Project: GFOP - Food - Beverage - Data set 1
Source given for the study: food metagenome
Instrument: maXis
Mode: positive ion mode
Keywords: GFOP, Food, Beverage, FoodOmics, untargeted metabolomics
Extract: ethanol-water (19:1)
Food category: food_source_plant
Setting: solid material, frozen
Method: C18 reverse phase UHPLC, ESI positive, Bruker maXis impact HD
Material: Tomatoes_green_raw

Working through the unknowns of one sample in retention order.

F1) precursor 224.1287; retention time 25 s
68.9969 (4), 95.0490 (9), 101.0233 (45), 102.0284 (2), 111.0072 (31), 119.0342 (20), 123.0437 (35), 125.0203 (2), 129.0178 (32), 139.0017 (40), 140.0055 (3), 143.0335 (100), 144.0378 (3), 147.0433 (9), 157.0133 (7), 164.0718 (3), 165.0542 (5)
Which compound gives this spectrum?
Ion formula probably C12H18NO3+. Much of the strong signal is not assigned to this ion.

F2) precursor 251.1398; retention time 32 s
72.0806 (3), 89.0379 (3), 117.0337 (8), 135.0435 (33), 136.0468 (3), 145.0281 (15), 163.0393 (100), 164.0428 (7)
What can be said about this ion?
Likely Caffeoyl putrescin, NCCCCNC(=O)C=Cc1ccc(O)c(O)c1 (C13H18N2O3, [M+H]+). Estimated probability 0.88.
Ranked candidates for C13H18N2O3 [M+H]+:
Caffeoyl putrescin, NCCCCNC(=O)C=Cc1ccc(O)c(O)c1: 88%
other: 12%
Peak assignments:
163.0393 C9H7O3+ caffeoyl acylium
135.0435 C8H7O2+ loss of C5H12N2O
117.0337 C8H5O+ loss of C5H14N2O2

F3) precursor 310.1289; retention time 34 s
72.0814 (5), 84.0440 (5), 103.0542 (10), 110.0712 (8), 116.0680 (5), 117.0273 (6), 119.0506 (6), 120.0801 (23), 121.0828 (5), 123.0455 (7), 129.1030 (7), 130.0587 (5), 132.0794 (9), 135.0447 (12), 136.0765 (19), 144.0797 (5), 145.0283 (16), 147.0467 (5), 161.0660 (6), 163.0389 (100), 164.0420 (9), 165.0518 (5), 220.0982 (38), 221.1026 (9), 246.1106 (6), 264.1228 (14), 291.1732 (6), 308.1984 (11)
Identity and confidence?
Ion formula C15H20NO6+; adduct and structure open. A better scan would help confirm this. Estimated probability 0.97.
Ranked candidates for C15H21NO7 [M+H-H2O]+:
O=CC(NC(Cc1ccccc1)C(=O)O)C(O)C(O)C(O)CO: 25%
other: 75%
Peak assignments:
264.1228 C14H18NO4+ loss of CH2O2
163.0389 C9H7O3+ loss of C6H13NO3
145.0283 C9H5O2+ loss of C6H15NO4
136.0765 C8H10NO+ loss of C7H10O5
135.0447 C8H7O2+ loss of C7H13NO4
120.0801 C8H10N+ loss of C7H10O6
103.0542 C8H7+
84.0440 C4H6NO+
72.0814 C4H10N+

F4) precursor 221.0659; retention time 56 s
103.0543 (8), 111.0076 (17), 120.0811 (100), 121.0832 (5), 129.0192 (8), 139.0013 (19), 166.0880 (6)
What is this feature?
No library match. No formula scored well.

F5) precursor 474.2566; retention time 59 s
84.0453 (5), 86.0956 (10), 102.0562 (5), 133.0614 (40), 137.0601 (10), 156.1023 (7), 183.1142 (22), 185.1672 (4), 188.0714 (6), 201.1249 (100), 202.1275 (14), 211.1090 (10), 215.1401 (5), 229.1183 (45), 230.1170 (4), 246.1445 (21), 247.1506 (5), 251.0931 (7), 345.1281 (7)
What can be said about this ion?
C20H36N5O8+; most likely C20H35N5O8 as [M+H]+. No structure assigned.

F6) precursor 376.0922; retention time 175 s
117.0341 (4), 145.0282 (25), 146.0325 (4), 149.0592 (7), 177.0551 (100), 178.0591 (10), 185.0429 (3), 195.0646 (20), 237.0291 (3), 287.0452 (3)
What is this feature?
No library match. No formula scored well.

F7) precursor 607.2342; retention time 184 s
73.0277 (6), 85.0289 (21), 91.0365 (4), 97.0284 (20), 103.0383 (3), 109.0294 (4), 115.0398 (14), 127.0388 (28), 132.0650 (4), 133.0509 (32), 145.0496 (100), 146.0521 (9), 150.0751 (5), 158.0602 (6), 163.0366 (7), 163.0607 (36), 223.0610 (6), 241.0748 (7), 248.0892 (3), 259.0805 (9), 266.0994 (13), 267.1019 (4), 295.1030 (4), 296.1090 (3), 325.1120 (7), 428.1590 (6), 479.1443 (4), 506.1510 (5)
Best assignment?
C25H39N2O15+; most likely C25H35NO15 as [M+NH4]+. No structure assigned. Estimated probability 0.86.
Peak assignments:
506.1510 C20H28NO14+ loss of C5H11NO
325.1120 C12H21O10+
295.1030 C11H19O9+
259.0805 C11H15O7+
223.0610 C11H11O5+
163.0607 C6H11O5+
158.0602 C10H8NO+
150.0751 C5H12NO4+
145.0496 C6H9O4+
132.0650 C5H10NO3+
127.0388 C6H7O3+
115.0398 C5H7O3+
97.0284 C5H5O2+
85.0289 C4H5O2+
73.0277 C3H5O2+

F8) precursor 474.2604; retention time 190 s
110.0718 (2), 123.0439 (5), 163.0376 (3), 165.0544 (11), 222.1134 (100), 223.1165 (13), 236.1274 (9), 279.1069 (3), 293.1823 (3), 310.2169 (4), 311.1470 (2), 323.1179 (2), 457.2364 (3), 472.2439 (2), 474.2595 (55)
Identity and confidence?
Likely Di-dihydrocaffeoyl spermidine, O=C(CCc1ccc(O)c(O)c1)NCCCCNCCCNC(=O)CCc1ccc(O)c(O)c1 (C25H35N3O6, [M+H]+). Estimated probability 0.79.
Ranked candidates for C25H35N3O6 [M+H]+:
Di-dihydrocaffeoyl spermidine, O=C(CCc1ccc(O)c(O)c1)NCCCCNCCCNC(=O)CCc1ccc(O)c(O)c1: 79%
NCCCCN(CCCNC(=O)CCc1ccc(O)c(O)c1)C(=O)CCc1ccc(O)c(O)c1: 6%
NCCCNCCCCN(C(=O)CCc1ccc(O)c(O)c1)C(=O)CCc1ccc(O)c(O)c1: 3%
NCCCN(CCCCNC(=O)CCc1ccc(O)c(O)c1)C(=O)CCc1ccc(O)c(O)c1: 3%
other: 9%
Peak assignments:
474.2595 precursor
236.1274 C13H18NO3+
222.1134 C12H16NO3+
165.0544 C9H9O3+
123.0439 C7H7O2+

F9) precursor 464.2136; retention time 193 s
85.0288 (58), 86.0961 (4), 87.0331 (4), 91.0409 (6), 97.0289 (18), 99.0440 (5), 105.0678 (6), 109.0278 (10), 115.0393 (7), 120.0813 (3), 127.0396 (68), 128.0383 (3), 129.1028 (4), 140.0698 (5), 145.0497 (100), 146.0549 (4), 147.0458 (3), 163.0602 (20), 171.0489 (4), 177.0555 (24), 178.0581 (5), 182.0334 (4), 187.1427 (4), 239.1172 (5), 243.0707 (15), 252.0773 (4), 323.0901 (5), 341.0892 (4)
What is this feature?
Tentatively OCC1OC(OCC2OC(OCCc3ccccc3)C(O)C(O)C2O)C(O)C(O)C1O or a related isomer (C20H30O11, [M+NH4]+). Estimated probability 0.52.
Ranked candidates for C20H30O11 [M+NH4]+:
OCC1OC(OCC2OC(OCCc3ccccc3)C(O)C(O)C2O)C(O)C(O)C1O: 26%
Phenethyl sophoroside, OCC1OC(OC2C(OCCc3ccccc3)OC(CO)C(O)C2O)C(O)C(O)C1O: 5%
CC(OC1OC(COC2OC(CO)C(O)C(O)C2O)C(O)C(O)C1O)c1ccccc1: 3%
other: 66%
Peak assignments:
243.0707 C7H15O9+
177.0555 C10H9O3+
163.0602 C6H11O5+
145.0497 C6H9O4+
127.0396 C6H7O3+
115.0393 C5H7O3+
109.0278 C6H5O2+
99.0440 C5H7O2+
97.0289 C5H5O2+
85.0288 C4H5O2+

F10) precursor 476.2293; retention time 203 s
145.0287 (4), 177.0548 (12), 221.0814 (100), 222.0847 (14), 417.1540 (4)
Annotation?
Ion formula probably C25H34NO8+. Estimated probability 0.62.
Peak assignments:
417.1540 C22H25O8+ loss of C3H9N
221.0814 C12H13O4+
177.0548 C10H9O3+

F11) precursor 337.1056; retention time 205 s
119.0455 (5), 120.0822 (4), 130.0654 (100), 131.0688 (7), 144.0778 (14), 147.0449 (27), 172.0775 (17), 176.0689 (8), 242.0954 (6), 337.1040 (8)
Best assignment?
Ion formula C18H18NaO5+; adduct and structure open. Another ion of the same compound would help confirm this. Much of the strong signal is not assigned to this ion.

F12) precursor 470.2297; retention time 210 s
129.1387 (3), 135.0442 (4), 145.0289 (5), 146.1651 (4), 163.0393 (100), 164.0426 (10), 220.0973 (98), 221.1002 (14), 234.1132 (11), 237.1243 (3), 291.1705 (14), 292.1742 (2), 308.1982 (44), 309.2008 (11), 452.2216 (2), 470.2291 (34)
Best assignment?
Tentatively NCCCN(CCCCNC(=O)C=Cc1ccc(O)c(O)c1)C(=O)C=Cc1ccc(O)c(O)c1 or a related isomer (C25H31N3O6, [M+H]+). Estimated probability 0.52.
Ranked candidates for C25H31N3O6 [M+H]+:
Di-caffeoyl-spermidine, O=C(C=Cc1ccc(O)c(O)c1)NCCCCNCCCNC(=O)C=Cc1ccc(O)c(O)c1: 30%
NCCCCN(CCCNC(=O)C=Cc1ccc(O)c(O)c1)C(=O)C=Cc1ccc(O)c(O)c1: 11%
NCCCN(CCCCNC(=O)C=Cc1ccc(O)c(O)c1)C(=O)C=Cc1ccc(O)c(O)c1: 6%
other: 53%
Peak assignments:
470.2291 precursor
291.1705 C16H23N2O3+ loss of C9H9NO3
234.1132 C13H16NO3+
220.0973 C12H14NO3+
163.0393 C9H7O3+
146.1651 C7H20N3+
145.0289 C9H5O2+
135.0442 C8H7O2+

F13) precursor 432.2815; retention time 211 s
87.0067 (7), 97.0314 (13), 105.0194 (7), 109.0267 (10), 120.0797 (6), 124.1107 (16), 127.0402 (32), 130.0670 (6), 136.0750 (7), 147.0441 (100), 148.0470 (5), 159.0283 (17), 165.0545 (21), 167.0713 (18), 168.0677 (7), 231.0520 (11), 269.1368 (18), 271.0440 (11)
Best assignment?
Likely Nonaethylene glycol, OCCOCCOCCOCCOCCOCCOCCOCCOCCO (C18H38O10, [M+NH4]+). A better scan would help confirm this. Estimated probability 0.82.
Ranked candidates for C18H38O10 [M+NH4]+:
Nonaethylene glycol, OCCOCCOCCOCCOCCOCCOCCOCCOCCO: 82%
other: 18%
Peak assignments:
165.0545 C9H9O3+
159.0283 C6H7O5+
147.0441 C9H7O2+

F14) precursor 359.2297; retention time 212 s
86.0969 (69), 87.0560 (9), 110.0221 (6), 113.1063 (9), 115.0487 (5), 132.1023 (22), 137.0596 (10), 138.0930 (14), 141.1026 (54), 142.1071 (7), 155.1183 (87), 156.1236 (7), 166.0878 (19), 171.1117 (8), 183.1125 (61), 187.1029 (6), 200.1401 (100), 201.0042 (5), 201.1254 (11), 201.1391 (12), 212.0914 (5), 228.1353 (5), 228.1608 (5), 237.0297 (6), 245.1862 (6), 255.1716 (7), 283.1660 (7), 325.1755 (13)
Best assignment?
C16H31N4O5+; most likely C16H30N4O5 as [M+H]+. No structure assigned. Estimated probability 0.99.
Ranked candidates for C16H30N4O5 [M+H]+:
Asn-Leu-Leu, CC(C)CC(NC(=O)C(CC(C)C)NC(=O)C(N)CC(N)=O)C(=O)O: 30%
other: 70%
Peak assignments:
283.1660 C14H23N2O4+ loss of C2H8N2O
245.1862 C12H25N2O3+ loss of C4H6N2O2
212.0914 C10H14NO4+ loss of C6H17N3O
201.1391 C13H17N2+ loss of C3H14N2O5
200.1401 C9H18N3O2+ loss of C7H13NO3
183.1125 C9H15N2O2+ loss of C7H16N2O3
155.1183 C8H15N2O+
141.1026 C7H13N2O+
137.0596 C8H9O2+
132.1023 C6H14NO2+
113.1063 C6H13N2+
87.0560 C3H7N2O+
86.0969 C5H12N+

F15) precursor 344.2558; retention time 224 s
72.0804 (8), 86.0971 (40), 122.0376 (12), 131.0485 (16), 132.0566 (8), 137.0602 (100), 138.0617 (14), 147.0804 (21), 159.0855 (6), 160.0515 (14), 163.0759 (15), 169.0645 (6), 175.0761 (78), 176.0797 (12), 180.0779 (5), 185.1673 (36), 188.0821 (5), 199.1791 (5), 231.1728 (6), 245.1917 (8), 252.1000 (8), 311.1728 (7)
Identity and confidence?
C17H34N3O4+; most likely C17H33N3O4 as [M+H]+. No structure assigned. A better scan would help confirm this. Estimated probability 0.80.
Peak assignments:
175.0761 C11H11O2+ loss of C6H23N3O2
169.0645 C12H9O+ loss of C5H25N3O3
163.0759 C10H11O2+ loss of C7H23N3O2
147.0804 C10H11O+ loss of C7H23N3O3
137.0602 C8H9O2+
131.0485 C9H7O+
86.0971 C5H12N+
72.0804 C4H10N+

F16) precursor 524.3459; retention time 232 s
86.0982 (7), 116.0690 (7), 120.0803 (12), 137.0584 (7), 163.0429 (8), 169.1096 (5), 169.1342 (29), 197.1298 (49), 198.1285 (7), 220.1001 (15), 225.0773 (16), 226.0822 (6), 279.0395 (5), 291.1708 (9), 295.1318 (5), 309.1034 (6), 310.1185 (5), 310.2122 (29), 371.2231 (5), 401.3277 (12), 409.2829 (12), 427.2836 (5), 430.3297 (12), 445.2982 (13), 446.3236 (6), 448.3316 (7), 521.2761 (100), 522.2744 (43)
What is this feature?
Ion formula C26H46N5O6+; adduct and structure open. A better scan would help confirm this.

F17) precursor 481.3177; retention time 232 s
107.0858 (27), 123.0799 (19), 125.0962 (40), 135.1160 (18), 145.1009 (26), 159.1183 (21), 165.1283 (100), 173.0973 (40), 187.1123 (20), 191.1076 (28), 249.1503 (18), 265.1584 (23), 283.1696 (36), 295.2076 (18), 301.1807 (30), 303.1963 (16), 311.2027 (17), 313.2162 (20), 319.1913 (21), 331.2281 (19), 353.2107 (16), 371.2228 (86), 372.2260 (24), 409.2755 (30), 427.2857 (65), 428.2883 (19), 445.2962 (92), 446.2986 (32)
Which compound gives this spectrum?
[M+H]+ of C27H44O7; probably Ecdysterone, CC(C)(O)CCC(O)C(C)(O)C1CCC2(O)C3=CC(=O)C4CC(O)C(O)CC4(C)C3CCC12C or a near isomer. Estimated probability 0.74.
Ranked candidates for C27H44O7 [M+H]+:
CC(C(O)C(O)CC(C)(C)O)C1CCC2(O)C3=CC(=O)C4CC(O)C(O)CC4(C)C3CCC12C: 30%
Ecdysterone, CC(C)(O)CCC(O)C(C)(O)C1CCC2(O)C3=CC(=O)C4CC(O)C(O)CC4(C)C3CCC12C: 30%
CC(C1CCC2(O)C3=CC(=O)C4CC(O)C(O)CC4(C)C3CCC12C)C(O)(O)CCC(C)(C)O: 4%
25S-Inokosterone, CC(CO)CCC(O)C(C)(O)C1CCC2(O)C3=CC(=O)C4CC(O)C(O)CC4(C)C3CCC12C: 4%
other: 32%
Peak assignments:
445.2962 C27H41O5+ loss of 2 H2O
427.2857 C27H39O4+ loss of 3 H2O
409.2755 C27H37O3+ loss of H8O4
331.2281 C21H31O3+ loss of C6H14O4
319.1913 C19H27O4+ loss of C8H18O3
303.1963 C19H27O3+ loss of C8H18O4
191.1076 C12H15O2+
187.1123 C13H15O+
165.1283 C11H17O+
145.1009 C11H13+
135.1160 C10H15+
125.0962 C8H13O+
123.0799 C8H11O+
107.0858 C8H11+

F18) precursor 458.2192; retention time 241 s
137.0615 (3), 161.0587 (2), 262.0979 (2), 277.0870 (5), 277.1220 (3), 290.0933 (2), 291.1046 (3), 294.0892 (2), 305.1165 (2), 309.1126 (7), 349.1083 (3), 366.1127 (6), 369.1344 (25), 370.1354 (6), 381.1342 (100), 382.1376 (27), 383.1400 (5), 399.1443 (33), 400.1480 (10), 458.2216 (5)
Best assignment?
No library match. No formula scored well. Precursor loses C3H9N to 399.1443.

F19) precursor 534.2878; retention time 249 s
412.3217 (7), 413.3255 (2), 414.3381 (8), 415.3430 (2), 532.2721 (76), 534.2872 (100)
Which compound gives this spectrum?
Ion formula C27H45NNaO6S+; adduct and structure open. Another ion of the same compound would help confirm this.
